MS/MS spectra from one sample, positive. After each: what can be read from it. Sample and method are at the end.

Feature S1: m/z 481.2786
high (>33%):
481.2752 [C24H42NaO8+ precursor]
mid (8-33%):
87.0444 [C4H7O2+] 71.0859 [C5H11+]
low (<8%):
363.8437 329.3853 318.8118 195.1239 146.0917 98.8786 95.0855 [C7H11+] 89.0599 [C4H9O2+] 85.1015 [C6H13+] 57.0704 [C4H9+] 56.9045
Result: Tentative composition C24H42NaO8+. Another ion of the same compound would help confirm this. Confidence 0.67. Retention time: 484 s.

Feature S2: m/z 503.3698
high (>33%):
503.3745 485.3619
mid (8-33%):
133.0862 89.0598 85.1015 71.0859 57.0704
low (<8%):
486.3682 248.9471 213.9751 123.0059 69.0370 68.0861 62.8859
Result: Low-mass fragments fit 133.0862 C6H13O3+, 89.0598 C4H9O2+, 85.1015 C6H13+, 71.0859 C5H11+, 57.0704 C4H9+. Retention time: 488 s.

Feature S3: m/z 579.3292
high (>33%):
262.9951 [C8H8O8P+] 235.0004 [C7H8O7P+] 180.9898 [C4H6O6P+]
mid (8-33%):
319.0582 244.9846 [C8H6O7P+] 237.0521 [C8H14O6P+] 219.0052 [C7H8O6P+] 216.9901 [C7H6O6P+] 162.9791 [C4H4O5P+] 152.9948 [C3H6O5P+]
low (<8%):
449.1937 [C20H34O9P+] 393.1316 [C16H26O9P+] 375.1201 207.0053 [C6H8O6P+] 191.0103 [C6H8O5P+] 145.0050 [C5H6O3P+] 57.0704 [C4H9+] 55.0183 [C3H3O+]
Result: Tentative composition C28H52O10P+. Confidence 0.67. Retention time: 483 s.

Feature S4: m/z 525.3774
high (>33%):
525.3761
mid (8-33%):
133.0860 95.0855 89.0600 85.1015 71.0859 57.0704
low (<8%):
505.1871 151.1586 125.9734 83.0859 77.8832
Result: Formula candidates: C30H53O7+ 0.82. If right, neutral C30H52O7, [M+H]+. If C30H53O7+: fragments: 95.0855 C7H11+, 85.1015 C6H13+, 83.0859 C6H11+, 71.0859 C5H11+, 57.0704 C4H9+. Retention time: 494 s.

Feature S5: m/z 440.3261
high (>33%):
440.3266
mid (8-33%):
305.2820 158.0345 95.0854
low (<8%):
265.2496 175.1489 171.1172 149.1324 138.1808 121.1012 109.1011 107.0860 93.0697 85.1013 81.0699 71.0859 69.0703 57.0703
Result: Low-mass fragments fit 171.1172 C13H15+, 149.1324 C11H17+, 121.1012 C9H13+, 109.1011 C8H13+, 107.0860 C8H11+, 95.0854 C7H11+, 93.0697 C7H9+, 85.1013 C6H13+, 81.0699 C6H9+, 71.0859 C5H11+, 69.0703 C5H9+, 57.0703 C4H9+. Formula candidates: C27H42N3O2+ 0.36. Retention time: 494 s.

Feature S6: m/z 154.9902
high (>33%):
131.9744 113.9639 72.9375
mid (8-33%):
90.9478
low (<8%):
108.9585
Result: Reads as inorganic or metal-containing ion. Confidence 0.80. Retention time: 487 s.

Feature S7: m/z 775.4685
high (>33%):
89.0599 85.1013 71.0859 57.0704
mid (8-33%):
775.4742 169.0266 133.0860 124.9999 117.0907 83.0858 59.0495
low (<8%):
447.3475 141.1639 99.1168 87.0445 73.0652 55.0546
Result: Low-mass fragments fit 141.1639 C10H21+, 133.0860 C6H13O3+, 89.0599 C4H9O2+, 85.1013 C6H13+, 83.0858 C6H11+, 71.0859 C5H11+, 59.0495 C3H7O+, 57.0704 C4H9+, 55.0546 C4H7+. Retention time: 492 s.

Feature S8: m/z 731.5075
high (>33%):
125.0000 [C2H6O4P+] 89.0599 [C4H9O2+] 85.1013 [C6H13+] 71.0860 [C5H11+] 57.0705 [C4H9+]
mid (8-33%):
447.3447 177.1127 [C8H17O4+] 169.0261 [C4H10O5P+] 133.0862 [C6H13O3+] 87.0444 [C4H7O2+]
low (<8%):
590.6251 265.9396 248.0580 149.9300 99.1171 [C7H15+] 66.9923
Result: Tentatively CCCCCCCCCCOCCOCCOCCOCCOP(=O)(O)OCCOCCOCCOCCOCCCCCCCCCC or a related isomer (C36H75O12P, [M+H]+). Confidence 0.64. Retention time: 485 s.
Candidates for C36H75O12P [M+H]+, with the chance of each: 64% CCCCCCCCCCOCCOCCOCCOCCOP(=O)(O)OCCOCCOCCOCCOCCCCCCCCCC | 36% none of these

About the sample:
Organism: Homo sapiens
Instrument: Q Exactive
Study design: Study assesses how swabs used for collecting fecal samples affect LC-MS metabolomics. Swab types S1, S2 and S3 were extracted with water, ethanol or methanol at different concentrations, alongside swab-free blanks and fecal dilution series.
This injection: swab type: S2; extract: 50% methanol; material: feces; method: C18 RP-UHPLC Q Exactive positive
Study: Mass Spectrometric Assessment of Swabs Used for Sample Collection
